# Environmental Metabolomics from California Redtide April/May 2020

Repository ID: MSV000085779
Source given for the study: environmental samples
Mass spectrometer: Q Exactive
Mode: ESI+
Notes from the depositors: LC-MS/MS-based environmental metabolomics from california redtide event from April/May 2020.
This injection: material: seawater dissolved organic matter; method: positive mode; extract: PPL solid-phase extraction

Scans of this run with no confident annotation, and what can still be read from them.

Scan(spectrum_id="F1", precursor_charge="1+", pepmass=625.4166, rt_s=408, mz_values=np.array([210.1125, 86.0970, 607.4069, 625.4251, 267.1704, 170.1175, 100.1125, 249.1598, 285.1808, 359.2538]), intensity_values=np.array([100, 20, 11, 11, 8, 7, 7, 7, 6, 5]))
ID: Likely formula C32H56N4O8 ([M+H]+, ion C32H57N4O8+). Confidence 0.81.
Peaks: 86.0970 C5H12N+ | 100.1125 C6H14N+ | 170.1175 C9H16NO2+ | 210.1125 C11H16NO3+ | 249.1598 C14H21N2O2+ | 267.1704 C14H23N2O3+ | 285.1808 C14H25N2O4+ | 359.2538 C18H35N2O5+ | 607.4069 C32H55N4O7+ | 625.4251 precursor

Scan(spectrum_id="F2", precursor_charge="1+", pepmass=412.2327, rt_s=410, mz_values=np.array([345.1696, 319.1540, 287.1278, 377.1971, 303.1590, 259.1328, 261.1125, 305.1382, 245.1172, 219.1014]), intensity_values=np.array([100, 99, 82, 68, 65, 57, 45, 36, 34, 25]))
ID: Likely formula C21H30O7 ([M+NH4]+, ion C21H34NO7+). Confidence 0.82.
Peaks: 219.1014 C13H15O3+ | 303.1590 C18H23O4+ | 319.1540 C18H23O5+ | 345.1696 C20H25O5+ | 377.1971 C21H29O6+

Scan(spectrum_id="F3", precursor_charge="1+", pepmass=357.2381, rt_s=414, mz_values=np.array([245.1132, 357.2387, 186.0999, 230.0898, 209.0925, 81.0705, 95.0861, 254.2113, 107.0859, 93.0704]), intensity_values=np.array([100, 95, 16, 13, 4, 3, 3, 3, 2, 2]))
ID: Best ion formula, uncertain: C18H33N2O5+. Another ion of the same compound would help confirm this. Confidence 0.60.
Peaks: 230.0898 C9H14N2O5+• | 245.1132 C10H17N2O5+ | 357.2387 precursor

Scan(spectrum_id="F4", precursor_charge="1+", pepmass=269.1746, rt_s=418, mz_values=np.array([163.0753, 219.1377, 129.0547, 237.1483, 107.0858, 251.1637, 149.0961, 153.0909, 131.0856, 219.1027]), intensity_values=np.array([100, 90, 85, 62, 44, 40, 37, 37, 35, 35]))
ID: Ion formula C15H25O4+; adduct and structure open. Confidence 0.99.
Peaks: 107.0858 C8H11+ | 129.0547 C6H9O3+ | 149.0961 C10H13O+ | 153.0909 C9H13O2+ | 219.1377 C14H19O2+ | 237.1483 C14H21O3+ | 251.1637 C15H23O3+

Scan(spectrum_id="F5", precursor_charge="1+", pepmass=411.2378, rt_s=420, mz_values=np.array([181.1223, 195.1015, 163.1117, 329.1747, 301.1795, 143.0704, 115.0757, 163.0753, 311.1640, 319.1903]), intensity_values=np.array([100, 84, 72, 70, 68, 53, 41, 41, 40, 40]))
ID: Likely formula C22H34O7 ([M+H]+, ion C22H35O7+). Confidence 0.89.
Peaks: 115.0757 C6H11O2+ | 143.0704 C7H11O3+ | 163.0753 C10H11O2+ | 163.1117 C11H15O+ | 181.1223 C11H17O2+ | 195.1015 C11H15O3+ | 301.1795 C19H25O3+ | 311.1640 C20H23O3+ | 319.1903 C19H27O4+ | 329.1747 C20H25O4+

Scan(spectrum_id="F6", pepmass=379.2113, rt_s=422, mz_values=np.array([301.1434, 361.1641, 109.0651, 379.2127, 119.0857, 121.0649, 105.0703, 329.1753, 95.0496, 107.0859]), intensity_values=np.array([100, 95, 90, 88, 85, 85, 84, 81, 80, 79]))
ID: Likely formula C21H30O6 ([M+H]+, ion C21H31O6+). Confidence 0.85.
Peaks: 95.0496 C6H7O+ | 105.0703 C8H9+ | 107.0859 C8H11+ | 109.0651 C7H9O+ | 119.0857 C9H11+ | 121.0649 C8H9O+ | 301.1434 C18H21O4+ | 329.1753 C20H25O4+ | 379.2127 precursor

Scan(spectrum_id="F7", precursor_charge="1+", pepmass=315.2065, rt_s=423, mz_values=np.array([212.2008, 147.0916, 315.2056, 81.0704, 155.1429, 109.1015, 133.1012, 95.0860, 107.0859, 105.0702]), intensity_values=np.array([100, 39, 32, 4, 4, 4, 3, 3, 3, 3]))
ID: Best ion formula, uncertain: C19H27N2O2+.

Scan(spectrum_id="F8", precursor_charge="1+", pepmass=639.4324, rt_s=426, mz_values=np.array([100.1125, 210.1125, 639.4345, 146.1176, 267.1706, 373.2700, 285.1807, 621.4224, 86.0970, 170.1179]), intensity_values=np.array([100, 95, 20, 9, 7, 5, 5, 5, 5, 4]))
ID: Likely formula C33H58N4O8 ([M+H]+, ion C33H59N4O8+). Confidence 0.84.
Possible structures for C33H58N4O8 [M+H]+ (probability): Sporidesmolide-I, CC(C)CC1N=C(O)C(C(C)C)N=C(O)C(C(C)C)OC(=O)C(CC(C)C)N(C)C(=O)C(C(C)C)N=C(O)C(C(C)C)OC1=O: 0.09 | CC(C)CC1NC(=O)C(C(C)C)NC(=O)CC(C)COC(=O)C(CC(C)C)N(C)C(=O)C(C(C)C)NC(=O)C(C(C)C)OC1=O: 0.07 | not listed: 0.84
Peaks: 86.0970 C5H12N+ | 100.1125 C6H14N+ | 146.1176 C7H16NO2+ | 170.1179 C9H16NO2+ | 210.1125 C11H16NO3+ | 267.1706 C14H23N2O3+ | 285.1807 C14H25N2O4+ | 373.2700 C19H37N2O5+ | 621.4224 C33H57N4O7+ | 639.4345 precursor

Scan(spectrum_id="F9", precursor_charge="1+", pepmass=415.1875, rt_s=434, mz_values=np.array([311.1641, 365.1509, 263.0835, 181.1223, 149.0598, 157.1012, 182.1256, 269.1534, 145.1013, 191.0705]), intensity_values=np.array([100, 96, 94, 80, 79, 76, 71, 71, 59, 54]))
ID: Probably not a sample metabolite as such: calcium adduct ion, CaC18H33NO7+. Confidence 0.55.

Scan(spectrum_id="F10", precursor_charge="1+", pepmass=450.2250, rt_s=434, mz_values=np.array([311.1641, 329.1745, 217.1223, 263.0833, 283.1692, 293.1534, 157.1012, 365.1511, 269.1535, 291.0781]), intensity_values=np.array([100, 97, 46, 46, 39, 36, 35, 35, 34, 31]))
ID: Probably not a sample metabolite as such: calcium adduct ion, CaC18H38N2O8+. Confidence 0.58.

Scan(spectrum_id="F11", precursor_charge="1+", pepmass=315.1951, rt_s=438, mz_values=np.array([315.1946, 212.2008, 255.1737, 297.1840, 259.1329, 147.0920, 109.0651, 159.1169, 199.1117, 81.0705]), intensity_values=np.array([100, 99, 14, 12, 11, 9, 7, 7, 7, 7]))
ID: Ion formula C20H27O3+; adduct and structure open.

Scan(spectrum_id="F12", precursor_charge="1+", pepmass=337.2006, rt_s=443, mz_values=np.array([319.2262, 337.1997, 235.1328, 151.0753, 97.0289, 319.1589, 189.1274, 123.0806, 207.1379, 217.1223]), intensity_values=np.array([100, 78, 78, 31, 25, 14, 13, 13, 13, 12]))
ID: Ion formula C19H29O5+; adduct and structure open. Confidence 0.98.
Peaks: 97.0289 C5H5O2+ | 123.0806 C8H11O+ | 151.0753 C9H11O2+ | 189.1274 C13H17O+ | 207.1379 C13H19O2+ | 217.1223 C14H17O2+ | 235.1328 C14H19O3+ | 337.1997 precursor

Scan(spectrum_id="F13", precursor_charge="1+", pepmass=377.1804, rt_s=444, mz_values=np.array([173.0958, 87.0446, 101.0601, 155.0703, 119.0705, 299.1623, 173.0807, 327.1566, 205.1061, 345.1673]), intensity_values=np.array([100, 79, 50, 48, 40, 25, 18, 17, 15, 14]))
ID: Likely formula C17H28O9 ([M+H]+, ion C17H29O9+). Confidence 0.87.
Possible structures for C17H28O9 [M+H]+ (probability): COC(=O)CC(C)OC(=O)CC(C)OC(=O)CC(C)OC(=O)CC(C)O (in silico): 0.06 | COC(C)CC(=O)OC(C)CC(=O)OC(C)CC(=O)OC(C)CC(=O)O (in silico): 0.04 | not listed: 0.90
Peaks: 87.0446 C4H7O2+ | 101.0601 C5H9O2+ | 119.0705 C5H11O3+ | 155.0703 C8H11O3+ | 173.0807 C8H13O4+ | 173.0958 C12H13O+

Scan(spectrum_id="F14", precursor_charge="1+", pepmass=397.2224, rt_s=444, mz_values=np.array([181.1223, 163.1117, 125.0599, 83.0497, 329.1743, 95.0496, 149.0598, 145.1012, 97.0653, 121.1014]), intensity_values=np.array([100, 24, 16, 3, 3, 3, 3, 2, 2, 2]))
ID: Best ion formula, uncertain: C21H33O7+. Confidence 0.77.
Peaks: 125.0599 C7H9O2+ | 163.1117 C11H15O+ | 181.1223 C11H17O2+

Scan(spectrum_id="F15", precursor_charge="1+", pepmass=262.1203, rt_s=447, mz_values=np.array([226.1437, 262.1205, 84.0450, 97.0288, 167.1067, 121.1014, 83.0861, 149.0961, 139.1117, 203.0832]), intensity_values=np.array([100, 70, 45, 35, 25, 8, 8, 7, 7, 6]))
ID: Precursor loses HCl to 226.1437. Small ions: 149.0961 C10H13O+, 139.1117 C9H15O+, 97.0288 C5H5O2+.

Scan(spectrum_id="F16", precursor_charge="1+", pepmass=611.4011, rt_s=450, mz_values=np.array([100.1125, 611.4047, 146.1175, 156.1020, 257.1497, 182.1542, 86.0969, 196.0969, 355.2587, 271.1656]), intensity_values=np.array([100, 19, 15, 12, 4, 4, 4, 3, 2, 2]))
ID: Best ion formula, uncertain: C31H55N4O8+. Confidence 0.69.
Peaks: 100.1125 C6H14N+ | 146.1175 C7H16NO2+ | 156.1020 C8H14NO2+ | 257.1497 C12H21N2O4+ | 611.4047 precursor

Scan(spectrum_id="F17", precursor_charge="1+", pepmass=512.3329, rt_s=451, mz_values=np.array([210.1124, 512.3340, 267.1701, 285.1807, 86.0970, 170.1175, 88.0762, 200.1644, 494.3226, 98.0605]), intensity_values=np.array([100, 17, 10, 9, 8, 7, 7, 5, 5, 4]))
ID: Best ion formula, uncertain: C26H46N3O7+. Confidence 0.51.
Peaks: 86.0970 C5H12N+ | 88.0762 C4H10NO+ | 98.0605 C5H8NO+ | 170.1175 C9H16NO2+ | 200.1644 C11H22NO2+ | 210.1124 C11H16NO3+ | 267.1701 C14H23N2O3+ | 285.1807 C14H25N2O4+ | 494.3226 C26H44N3O6+ | 512.3340 precursor

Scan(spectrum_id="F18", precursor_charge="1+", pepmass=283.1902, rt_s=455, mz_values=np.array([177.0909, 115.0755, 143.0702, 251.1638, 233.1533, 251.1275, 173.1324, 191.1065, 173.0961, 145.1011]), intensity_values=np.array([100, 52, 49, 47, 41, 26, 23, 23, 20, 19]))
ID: Ion formula C16H27O4+; adduct and structure open. Confidence 0.94.
Peaks: 115.0755 C6H11O2+ | 143.0702 C7H11O3+ | 173.1324 C13H17+ | 233.1533 C15H21O2+ | 251.1638 C15H23O3+

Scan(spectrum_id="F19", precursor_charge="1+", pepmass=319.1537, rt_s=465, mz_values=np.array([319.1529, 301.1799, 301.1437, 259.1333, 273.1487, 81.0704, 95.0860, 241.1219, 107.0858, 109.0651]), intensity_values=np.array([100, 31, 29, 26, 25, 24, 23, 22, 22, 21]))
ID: Ion formula C18H23O5+; adduct and structure open. Confidence 0.98.
Possible structures for C18H22O5 [M+H]+ (probability): Laurycolactone A, CC1=CC(=O)C2(C)C1CC(=O)C1(C)C3C(=O)OC(C3C)C(O)C21: 0.15 | 3-hydroxy-5,17-dioxo-4,5-secoestra-2,10-diene-3-oic acid, CC12CCC3C(=CC=C(O)C(=O)O)C(=O)CCC3C1CCC2=O: 0.06 | not listed: 0.79
Peaks: 81.0704 C6H9+ | 95.0860 C7H11+ | 107.0858 C8H11+ | 109.0651 C7H9O+ | 241.1219 C16H17O2+ | 259.1333 C16H19O3+ | 273.1487 C17H21O3+ | 301.1437 C18H21O4+ | 319.1529 precursor

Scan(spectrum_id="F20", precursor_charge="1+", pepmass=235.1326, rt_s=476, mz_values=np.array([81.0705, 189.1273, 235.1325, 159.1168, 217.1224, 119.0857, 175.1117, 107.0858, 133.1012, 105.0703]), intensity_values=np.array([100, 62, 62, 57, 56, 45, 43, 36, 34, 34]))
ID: Likely formula C14H18O3 ([M+H]+, ion C14H19O3+). Confidence 0.87.
Peaks: 81.0705 C6H9+ | 105.0703 C8H9+ | 107.0858 C8H11+ | 119.0857 C9H11+ | 159.1168 C12H15+ | 175.1117 C12H15O+ | 189.1273 C13H17O+ | 217.1224 C14H17O2+ | 235.1325 precursor

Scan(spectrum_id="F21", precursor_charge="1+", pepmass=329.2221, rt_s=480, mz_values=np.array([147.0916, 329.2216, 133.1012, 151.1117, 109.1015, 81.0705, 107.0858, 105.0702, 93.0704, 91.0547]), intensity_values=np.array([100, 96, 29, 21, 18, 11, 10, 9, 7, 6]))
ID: Tentative formulas, best first: C20H29N2O2+, score 0.74. If right, neutral C20H28N2O2, [M+H]+. If C20H29N2O2+: fragment formulas: 151.1117 C10H15O+, 147.0916 C9H11N2+, 109.1015 C8H13+, 107.0858 C8H11+, 105.0702 C8H9+, 93.0704 C7H9+, 91.0547 C7H7+, 81.0705 C6H9+.

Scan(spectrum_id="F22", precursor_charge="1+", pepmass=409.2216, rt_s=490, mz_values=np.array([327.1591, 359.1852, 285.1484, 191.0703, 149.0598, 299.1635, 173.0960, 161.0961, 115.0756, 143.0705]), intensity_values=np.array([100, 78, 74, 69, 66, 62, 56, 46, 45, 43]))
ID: Likely formula C22H32O7 ([M+H]+, ion C22H33O7+). Confidence 0.89.
Peaks: 115.0756 C6H11O2+ | 143.0705 C7H11O3+ | 149.0598 C9H9O2+ | 161.0961 C11H13O+ | 173.0960 C12H13O+ | 191.0703 C11H11O3+ | 299.1635 C19H23O3+ | 327.1591 C20H23O4+ | 359.1852 C21H27O5+

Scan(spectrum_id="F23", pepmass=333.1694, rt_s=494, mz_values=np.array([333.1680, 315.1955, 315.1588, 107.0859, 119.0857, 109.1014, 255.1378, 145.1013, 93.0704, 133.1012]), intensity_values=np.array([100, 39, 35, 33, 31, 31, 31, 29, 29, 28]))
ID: Ion formula C19H25O5+; adduct and structure open. Confidence 1.00.
Peaks: 93.0704 C7H9+ | 107.0859 C8H11+ | 109.1014 C8H13+ | 119.0857 C9H11+ | 255.1378 C17H19O2+ | 315.1588 C19H23O4+ | 333.1680 precursor

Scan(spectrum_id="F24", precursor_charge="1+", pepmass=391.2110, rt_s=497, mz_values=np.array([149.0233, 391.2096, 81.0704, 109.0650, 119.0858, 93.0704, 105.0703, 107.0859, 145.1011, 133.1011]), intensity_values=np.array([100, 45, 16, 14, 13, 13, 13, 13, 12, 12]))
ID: Ion formula C22H31O6+; adduct and structure open. A better scan would help confirm this. Confidence 0.97.
Peaks: 81.0704 C6H9+ | 93.0704 C7H9+ | 105.0703 C8H9+ | 107.0859 C8H11+ | 109.0650 C7H9O+ | 119.0858 C9H11+ | 149.0233 C8H5O3+ | 391.2096 precursor

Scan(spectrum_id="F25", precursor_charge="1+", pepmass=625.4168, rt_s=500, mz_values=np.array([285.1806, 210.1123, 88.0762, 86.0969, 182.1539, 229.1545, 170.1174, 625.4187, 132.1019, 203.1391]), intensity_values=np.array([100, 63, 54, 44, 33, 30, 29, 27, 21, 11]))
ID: Likely formula C32H56N4O8 ([M+H]+, ion C32H57N4O8+). Confidence 0.77.
Peaks: 86.0969 C5H12N+ | 88.0762 C4H10NO+ | 132.1019 C6H14NO2+ | 170.1174 C9H16NO2+ | 182.1539 C11H20NO+ | 203.1391 C9H19N2O3+ | 210.1123 C11H16NO3+ | 229.1545 C11H21N2O3+ | 285.1806 C14H25N2O4+ | 625.4187 precursor

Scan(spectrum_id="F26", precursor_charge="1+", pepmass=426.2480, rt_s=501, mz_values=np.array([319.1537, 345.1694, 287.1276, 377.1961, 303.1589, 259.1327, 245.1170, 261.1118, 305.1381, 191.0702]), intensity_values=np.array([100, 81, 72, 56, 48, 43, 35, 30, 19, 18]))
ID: Likely formula C22H32O7 ([M+NH4]+, ion C22H36NO7+). Much of the strong signal is not assigned to this ion.

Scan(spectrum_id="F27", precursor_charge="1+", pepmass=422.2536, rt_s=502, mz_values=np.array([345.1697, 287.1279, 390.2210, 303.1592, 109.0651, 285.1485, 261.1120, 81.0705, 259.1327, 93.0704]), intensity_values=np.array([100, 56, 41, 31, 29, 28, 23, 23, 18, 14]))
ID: Small ions: 109.0651 C7H9O+, 93.0704 C7H9+.

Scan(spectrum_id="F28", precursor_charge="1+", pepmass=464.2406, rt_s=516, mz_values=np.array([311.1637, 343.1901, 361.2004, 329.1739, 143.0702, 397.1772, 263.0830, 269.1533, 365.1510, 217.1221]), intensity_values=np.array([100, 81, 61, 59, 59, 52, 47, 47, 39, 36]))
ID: Small ions: 143.0702 C7H11O3+.

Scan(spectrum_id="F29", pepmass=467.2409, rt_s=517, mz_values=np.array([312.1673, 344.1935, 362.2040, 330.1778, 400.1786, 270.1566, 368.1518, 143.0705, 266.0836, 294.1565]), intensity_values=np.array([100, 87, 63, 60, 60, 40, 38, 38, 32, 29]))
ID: Small ions: 143.0705 C7H11O3+.

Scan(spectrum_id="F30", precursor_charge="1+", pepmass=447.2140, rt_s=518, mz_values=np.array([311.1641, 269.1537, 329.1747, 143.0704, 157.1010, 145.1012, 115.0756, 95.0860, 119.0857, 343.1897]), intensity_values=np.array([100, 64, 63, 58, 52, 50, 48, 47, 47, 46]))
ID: Tentative formulas, best first: C21H36O8P+, score 0.80; C26H32NaO5+, score 0.12. If right, neutral C21H35O8P, [M+H]+. If C21H36O8P+: assigned ions: 343.1897 C21H27O4+, 329.1747 C20H25O4+, 311.1641 C20H23O3+, 269.1537 C18H21O2+, 157.1010 C12H13+, 143.0704 C7H11O3+, 119.0857 C9H11+, 115.0756 C6H11O2+, 95.0860 C7H11+.

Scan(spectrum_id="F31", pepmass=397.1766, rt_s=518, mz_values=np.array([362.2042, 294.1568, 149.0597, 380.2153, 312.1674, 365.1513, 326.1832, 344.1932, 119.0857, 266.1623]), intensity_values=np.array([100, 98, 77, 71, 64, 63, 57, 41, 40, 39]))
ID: Precursor loses CH4O to 365.1513. Small ions: 119.0857 C9H11+.

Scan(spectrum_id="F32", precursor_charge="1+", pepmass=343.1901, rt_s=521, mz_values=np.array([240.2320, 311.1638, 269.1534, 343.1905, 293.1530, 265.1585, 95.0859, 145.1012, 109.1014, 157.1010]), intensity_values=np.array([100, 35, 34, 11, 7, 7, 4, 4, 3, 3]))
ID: Best ion formula, uncertain: C21H27O4+. Much of the strong signal is not assigned to this ion.

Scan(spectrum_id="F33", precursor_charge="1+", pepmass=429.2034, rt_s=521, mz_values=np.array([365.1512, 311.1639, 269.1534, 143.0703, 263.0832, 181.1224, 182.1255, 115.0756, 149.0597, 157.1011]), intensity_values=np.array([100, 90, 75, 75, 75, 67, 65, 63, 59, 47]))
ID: Probably not a sample metabolite as such: calcium adduct ion, CaC16H38N2O6Cl+. Confidence 0.68.

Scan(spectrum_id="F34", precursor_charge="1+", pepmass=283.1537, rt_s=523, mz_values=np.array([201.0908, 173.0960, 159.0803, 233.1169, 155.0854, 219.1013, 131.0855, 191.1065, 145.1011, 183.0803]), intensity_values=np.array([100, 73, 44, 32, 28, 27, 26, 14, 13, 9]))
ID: Likely formula C15H22O5 ([M+H]+, ion C15H23O5+). Confidence 0.89.
Peaks: 155.0854 C12H11+ | 173.0960 C12H13O+ | 183.0803 C13H11O+ | 191.1065 C12H15O2+ | 201.0908 C13H13O2+ | 219.1013 C13H15O3+ | 233.1169 C14H17O3+
